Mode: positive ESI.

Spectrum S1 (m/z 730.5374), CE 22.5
# minor
86.0964
# moderate
185.0767
# major
184.0733 [C5H15NO4P+]
Annotation: Ion C40H77NO8P+, likely [M+H]+ of C40H76NO8P; structure open. Class: Glycerophospholipids. Estimated probability 0.81. The spectrum may be mixed. It comes off at 463 s.

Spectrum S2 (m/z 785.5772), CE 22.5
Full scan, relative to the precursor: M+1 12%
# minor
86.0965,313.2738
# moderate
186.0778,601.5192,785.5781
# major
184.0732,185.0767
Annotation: Tentative composition C41H83N2NaO8P+. This ion alone may not settle the call. Estimated probability 0.89. It comes off at 464 s.

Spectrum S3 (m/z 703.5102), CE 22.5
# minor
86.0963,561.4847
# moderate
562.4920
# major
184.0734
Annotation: The ion is C38H73NO8P+. Class: Glycerophospholipids. What was isolated is the M+1 isotope of that ion. Estimated probability 0.95. The spectrum may be mixed. It comes off at 468 s.

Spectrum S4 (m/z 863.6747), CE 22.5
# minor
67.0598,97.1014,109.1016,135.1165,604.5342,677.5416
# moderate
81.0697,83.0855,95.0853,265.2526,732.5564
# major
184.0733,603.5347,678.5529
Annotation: Small ions: 95.0853 C7H11+, 83.0855 C6H11+, 81.0697 C6H9+. No formula scored well. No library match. The spectrum may be mixed. It comes off at 468 s.

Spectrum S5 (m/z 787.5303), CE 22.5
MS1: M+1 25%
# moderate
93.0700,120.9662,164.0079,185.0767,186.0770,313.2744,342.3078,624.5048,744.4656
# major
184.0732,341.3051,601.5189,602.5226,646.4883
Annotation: The ion is C42H77NO10P+. What was isolated is the M+1 isotope of that ion. It comes off at 469 s.

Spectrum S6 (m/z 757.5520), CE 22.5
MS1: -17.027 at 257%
# minor
86.0965
# major
184.0734 [C5H15NO4P+]
Annotation: Tentative composition C41H78N2O8P+. This ion alone may not settle the call. Estimated probability 0.78. It comes off at 469 s.

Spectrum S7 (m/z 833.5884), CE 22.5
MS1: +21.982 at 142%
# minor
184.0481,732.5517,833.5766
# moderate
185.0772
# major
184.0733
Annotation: Probably PC 40:7, C48H82NO8P, as [M+H]+. What was isolated is the M+1 isotope of that ion. Estimated probability 0.76. It comes off at 470 s.

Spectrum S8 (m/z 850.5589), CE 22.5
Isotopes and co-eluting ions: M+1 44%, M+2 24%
# minor
67.0543,81.0699,85.1013,93.0697,95.0855,109.1010,117.0698,537.8916,665.5577,733.5499
# moderate
102.0549 [C4H8NO2+],184.0735 [C5H15NO4P+],341.3050 [C21H41O3+]
# major
651.5346
Annotation: Tentatively CCC=CCC=CCC=CCC=CCC=CCC=CCCC(=O)OC(COC(=O)CCCCCCCCCCCCCCCCC)COP(=O)(O)OCCNCC(=O)O or a related isomer (C47H80NO10P, [M+H]+). Class: Glycerophospholipids. Estimated probability 0.64. It comes off at 472 s.
Candidates for C47H80NO10P [M+H]+, with the chance of each: CCC=CCC=CCC=CCC=CCC=CCC=CCCC(=O)OC(COC(=O)CCCCCCCCCCCCCCCCC)COP(=O)(O)OCCNCC(=O)O 64%; other 36%

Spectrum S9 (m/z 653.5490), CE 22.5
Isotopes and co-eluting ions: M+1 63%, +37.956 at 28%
# minor
57.0701 [C4H9+],67.0543 [C5H7+],83.0857 [C6H11+],85.1015 [C6H13+],97.1011 [C7H13+],133.1014 [C10H13+],135.1174 [C10H15+],555.3991
# moderate
71.0856 [C5H11+],81.0698 [C6H9+],91.0539 [C7H7+],95.0855 [C7H11+],109.1015 [C8H13+]
# major
653.5499 [precursor]
Annotation: Ion C43H73O4+, likely [M+H-H2O]+ of C43H74O5; structure open. Class: Glycerolipids. A better scan would help confirm this. Estimated probability 0.82. It comes off at 472 s.

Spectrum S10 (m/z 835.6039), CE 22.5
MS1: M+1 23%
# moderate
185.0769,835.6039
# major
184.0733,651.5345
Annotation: Probably PC 40:6, C48H84NO8P, as [M+H]+. What was isolated is the M+1 isotope of that ion. Estimated probability 0.81. It comes off at 473 s.

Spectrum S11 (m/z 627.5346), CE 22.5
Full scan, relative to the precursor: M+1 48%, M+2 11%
# moderate
57.0702 [C4H9+],67.0544 [C5H7+],71.0856 [C5H11+],81.0699 [C6H9+],83.0855 [C6H11+],85.1012 [C6H13+],91.0542 [C7H7+],105.0699 [C8H9+],109.1012 [C8H13+],119.0854 [C9H11+],203.1794 [C15H23+]
# major
95.0855 [C7H11+],341.3047 [C21H41O3+],627.5345 [precursor]
Annotation: Tentative composition C41H71O4+. Estimated probability 0.51. It comes off at 473 s.

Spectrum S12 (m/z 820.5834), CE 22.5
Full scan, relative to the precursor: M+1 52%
# minor
86.0963,100.1120,196.0733,198.0889 [C6H17NO4P+],623.5014
# moderate
820.5874 [precursor]
# major
184.0733 [C5H15NO4P+]
Annotation: Tentative composition C47H83NO8P+. Estimated probability 0.57. It comes off at 473 s.

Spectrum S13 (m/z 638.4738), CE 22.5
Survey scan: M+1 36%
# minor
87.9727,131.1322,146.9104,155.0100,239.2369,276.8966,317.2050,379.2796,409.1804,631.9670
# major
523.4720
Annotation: Tentative composition C33H69NO8P+. It comes off at 474 s.

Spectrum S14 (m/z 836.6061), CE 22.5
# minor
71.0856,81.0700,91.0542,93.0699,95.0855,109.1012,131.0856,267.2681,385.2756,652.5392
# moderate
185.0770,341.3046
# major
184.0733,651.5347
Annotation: A weak lead: PC 40:6, C48H84NO8P, [M+H]+. What was isolated is the M+2 isotope of that ion. Estimated probability 0.56. The spectrum may be mixed. It comes off at 475 s.

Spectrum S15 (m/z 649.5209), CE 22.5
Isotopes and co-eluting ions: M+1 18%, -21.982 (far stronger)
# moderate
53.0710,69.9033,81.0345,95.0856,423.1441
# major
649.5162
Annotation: Tentative composition C41H70NaO4+. This ion alone may not settle the call. It comes off at 475 s.

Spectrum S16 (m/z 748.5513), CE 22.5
# minor
185.0768,359.2605,563.5055,607.6110
# major
184.0734 [C5H15NO4P+],748.5486 [precursor]
Annotation: Tentative composition C40H79NO9P+. Class: Glycerophospholipids. Estimated probability 0.72. It comes off at 476 s.

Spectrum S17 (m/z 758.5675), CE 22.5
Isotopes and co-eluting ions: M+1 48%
# minor
86.0964
# moderate
758.5690 [precursor]
# major
184.0732 [C5H15NO4P+]
Annotation: Ion C42H81NO8P+, likely [M+H]+ of C42H80NO8P; structure open. Class: Glycerophospholipids. Estimated probability 0.89. It comes off at 477 s.

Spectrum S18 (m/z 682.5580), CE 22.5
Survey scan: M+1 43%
# minor
88.9035,134.8719,236.2358,264.2399,425.8268,587.1800
# moderate
252.2697 [C17H34N+],282.2798 [C18H36NO+],502.4988 [C34H64NO+],504.5138 [C34H66NO+],520.5077 [C34H66NO2+]
# major
264.2684 [C18H34N+],682.5632 [precursor]
Annotation: Probably HexCer 34:1;O2, C40H77NO8, as [M+H-H2O]+. Estimated probability 0.80. It comes off at 478 s.

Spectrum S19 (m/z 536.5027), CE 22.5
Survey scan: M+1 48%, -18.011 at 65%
# minor
256.2646,488.4845,500.4819 [C34H62NO+ (loss of 2 H2O)]
# moderate
250.2535 [C17H32N+],280.2638 [C18H34NO+],518.4927 [C34H64NO2+ (loss of H2O)]
# major
262.2527 [C18H32N+]
Annotation: A weak lead: Cer 34:2;O2, C34H65NO3, [M+H]+. Estimated probability 0.53. It comes off at 478 s.

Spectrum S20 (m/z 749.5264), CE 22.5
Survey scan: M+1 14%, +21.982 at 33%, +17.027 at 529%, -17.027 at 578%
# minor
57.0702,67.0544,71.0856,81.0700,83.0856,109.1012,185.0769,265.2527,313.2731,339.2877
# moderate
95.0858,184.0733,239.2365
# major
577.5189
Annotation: Small ions: 95.0858 C7H11+. Candidate ion formulas, none certain: C49H69N2O4+, score 0.09. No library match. It comes off at 478 s.

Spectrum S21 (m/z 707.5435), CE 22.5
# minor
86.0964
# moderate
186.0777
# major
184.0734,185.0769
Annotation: Probably PC 30:0, C38H76NO8P, as [M+H]+. What was isolated is the M+1 isotope of that ion. Estimated probability 0.82. The spectrum may be mixed. It comes off at 478 s.

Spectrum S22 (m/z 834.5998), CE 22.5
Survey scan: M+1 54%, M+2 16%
# minor
86.0964,834.5997 [precursor]
# major
184.0733 [C5H15NO4P+]
Annotation: Ion C48H85NO8P+, likely [M+H]+ of C48H84NO8P; structure open. Class: Glycerophospholipids. Estimated probability 0.87. It comes off at 478 s.

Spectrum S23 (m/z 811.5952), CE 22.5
# minor
95.0859,109.1012,119.0862,187.0807,203.1801,344.3222,374.2717,626.5205
# moderate
811.5903 [precursor]
# major
184.0733 [C5H15NO4P+],185.0769,186.0779,341.3047 [C21H41O3+],627.5341
Annotation: Tentative composition C45H84N2O8P+. This ion alone may not settle the call. Estimated probability 0.74. It comes off at 479 s.

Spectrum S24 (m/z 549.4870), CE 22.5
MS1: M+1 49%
# moderate
57.0511,57.0702 [C4H9+],81.0698 [C6H9+],83.0858 [C6H11+],95.0856 [C7H11+],111.9801,137.1325 [C10H17+],287.7749,313.2743 [C19H37O3+],539.9830
# major
549.4884 [precursor]
Annotation: Tentative composition C35H65O4+. Class: Glycerolipids. Estimated probability 0.59. It comes off at 480 s.

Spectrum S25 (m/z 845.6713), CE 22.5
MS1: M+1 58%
# minor
59.0913,130.9526,150.9401,204.1611,229.0324
# moderate
758.5681 [C42H81NO8P+ (loss of C5H13N)]
# major
184.0733 [C5H15NO4P+]
Annotation: Tentative composition C47H94N2O8P+. It comes off at 480 s.

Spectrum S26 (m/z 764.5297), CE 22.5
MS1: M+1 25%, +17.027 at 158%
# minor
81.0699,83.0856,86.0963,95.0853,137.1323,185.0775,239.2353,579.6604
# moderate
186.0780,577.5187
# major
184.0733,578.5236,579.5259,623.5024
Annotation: A weak lead: PS 34:1, C40H76NO10P, [M+H]+. What was isolated is the M+2 isotope of that ion. Estimated probability 0.57. It comes off at 481 s.

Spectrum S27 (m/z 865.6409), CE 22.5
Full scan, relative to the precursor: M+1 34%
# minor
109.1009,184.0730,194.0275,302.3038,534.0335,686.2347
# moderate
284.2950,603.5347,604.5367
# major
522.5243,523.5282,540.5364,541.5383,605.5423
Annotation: The ion is C46H90NO13+. What was isolated is the M+1 isotope of that ion. It comes off at 481 s.

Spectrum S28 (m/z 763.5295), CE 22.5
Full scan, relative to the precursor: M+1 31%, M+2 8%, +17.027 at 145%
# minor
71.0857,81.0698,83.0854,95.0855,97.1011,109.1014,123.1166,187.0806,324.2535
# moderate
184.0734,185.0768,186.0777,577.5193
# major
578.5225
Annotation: The ion is C40H77NO10P+. What was isolated is the M+1 isotope of that ion. It comes off at 482 s.

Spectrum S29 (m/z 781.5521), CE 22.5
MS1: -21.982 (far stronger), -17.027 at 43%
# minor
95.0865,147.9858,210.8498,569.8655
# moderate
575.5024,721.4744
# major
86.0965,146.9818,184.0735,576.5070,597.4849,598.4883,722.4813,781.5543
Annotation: Neutral losses: C3H9N to 722.4813. Small ions: 86.0965 C5H12N+. No formula scored well. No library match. It comes off at 482 s.

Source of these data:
Species: Homo sapiens
Mass spectrometer: Thermo Q Exactive Orbitrap
Sample: time: 24 h; method: Reversed phase; Acquity CSH C18 (100 x 2.1mm, 1.7um); strain: HepG2; material: HepG2 cells; treatment: desaturase inhibitor; variable: SDC_i
Data set: Monophasic lipidomics extraction in cancer cell line
